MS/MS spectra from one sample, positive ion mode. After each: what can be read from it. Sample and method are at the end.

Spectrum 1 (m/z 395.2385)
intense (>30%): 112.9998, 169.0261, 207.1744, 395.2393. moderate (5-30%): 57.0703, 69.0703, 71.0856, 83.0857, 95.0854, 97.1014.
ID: Small ions: 97.1014 C7H13+, 83.0857 C6H11+, 69.0703 C5H9+. tR 400 s.

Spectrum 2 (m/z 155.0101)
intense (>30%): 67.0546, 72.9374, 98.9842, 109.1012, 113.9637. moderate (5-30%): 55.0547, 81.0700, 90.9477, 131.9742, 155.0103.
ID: Composition C3H8O5P+; not identified further. Much of the strong signal is not assigned to this ion. tR 404 s.

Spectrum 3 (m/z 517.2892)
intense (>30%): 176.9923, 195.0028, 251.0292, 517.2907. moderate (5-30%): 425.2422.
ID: Tentatively the lipid LPG O-18:2 (C24H47O8P, [M+Na]+). tR 404 s.

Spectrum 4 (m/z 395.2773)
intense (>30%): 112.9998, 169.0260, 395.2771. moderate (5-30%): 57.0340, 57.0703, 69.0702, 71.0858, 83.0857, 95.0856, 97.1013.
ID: Ion formula probably C21H40NaO5+. This ion alone may not settle the call. tR 408 s.

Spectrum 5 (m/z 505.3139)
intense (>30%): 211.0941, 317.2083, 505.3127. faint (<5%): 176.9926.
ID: Likely formula C27H46O7 ([M+Na]+, ion C27H46NaO7+). tR 408 s.

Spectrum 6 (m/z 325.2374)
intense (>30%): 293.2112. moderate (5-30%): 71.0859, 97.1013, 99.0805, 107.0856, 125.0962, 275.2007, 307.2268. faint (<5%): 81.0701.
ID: Tentatively the lipid FA 18:3;O2 methyl ester (C19H32O4, [M+H]+). tR 412 s.

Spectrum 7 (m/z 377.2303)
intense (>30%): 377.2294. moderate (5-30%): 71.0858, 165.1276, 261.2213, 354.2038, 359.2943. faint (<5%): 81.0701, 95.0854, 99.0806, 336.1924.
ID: Ion formula probably C20H34NaO5+. This ion alone may not settle the call. tR 413 s.

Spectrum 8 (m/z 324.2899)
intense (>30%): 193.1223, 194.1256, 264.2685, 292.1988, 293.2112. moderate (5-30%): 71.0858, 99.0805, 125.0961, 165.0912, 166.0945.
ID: Ion formula probably C20H38NO2+. Much of the strong signal is not assigned to this ion. tR 413 s.

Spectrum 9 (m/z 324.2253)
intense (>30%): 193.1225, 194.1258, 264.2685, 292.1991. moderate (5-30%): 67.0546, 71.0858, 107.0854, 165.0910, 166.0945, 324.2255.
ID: Neutral losses: CH4O to 292.1991. Small ions: 107.0854 C8H11+, 71.0858 C5H11+, 67.0546 C5H7+. tR 413 s.

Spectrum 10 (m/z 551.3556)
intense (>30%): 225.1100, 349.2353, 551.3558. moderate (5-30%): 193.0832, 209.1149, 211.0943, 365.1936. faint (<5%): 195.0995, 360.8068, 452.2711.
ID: Ion formula probably C29H52NaO8+. This scan alone may not settle the call. tR 416 s.

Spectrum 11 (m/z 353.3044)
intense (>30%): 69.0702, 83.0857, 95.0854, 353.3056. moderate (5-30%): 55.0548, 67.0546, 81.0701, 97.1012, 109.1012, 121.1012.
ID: Likely the lipid MG 19:1 (C22H42O4, [M+H-H2O]+). tR 417 s.

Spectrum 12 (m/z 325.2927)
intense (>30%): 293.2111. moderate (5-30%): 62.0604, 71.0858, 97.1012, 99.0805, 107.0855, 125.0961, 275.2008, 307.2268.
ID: Small ions: 125.0961 C8H13O+, 97.1012 C7H13+, 71.0858 C5H11+. tR 421 s.

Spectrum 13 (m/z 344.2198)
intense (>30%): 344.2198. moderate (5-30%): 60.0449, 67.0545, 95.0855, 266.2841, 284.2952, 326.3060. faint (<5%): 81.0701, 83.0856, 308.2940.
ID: Composition C19H31NNaO3+; not identified further. This ion alone may not settle the call. tR 423 s.

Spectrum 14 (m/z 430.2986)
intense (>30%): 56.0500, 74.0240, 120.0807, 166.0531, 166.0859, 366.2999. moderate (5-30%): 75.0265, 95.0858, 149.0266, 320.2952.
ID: Likely formula C23H43NO4S ([M+H]+, ion C23H44NO4S+). Class: Carboxylic acids and derivatives. This scan alone may not settle the call. tR 423 s.

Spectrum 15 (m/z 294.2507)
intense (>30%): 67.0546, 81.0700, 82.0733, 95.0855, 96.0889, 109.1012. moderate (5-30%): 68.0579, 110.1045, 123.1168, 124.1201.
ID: Tentatively the lipid FA 18:3 methyl ester (C19H32O2, [M+H]+). What was isolated is the M+1 isotope of that ion. tR 424 s.

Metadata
Source given for the study: environmental samples
Instrument: Q Exactive
Run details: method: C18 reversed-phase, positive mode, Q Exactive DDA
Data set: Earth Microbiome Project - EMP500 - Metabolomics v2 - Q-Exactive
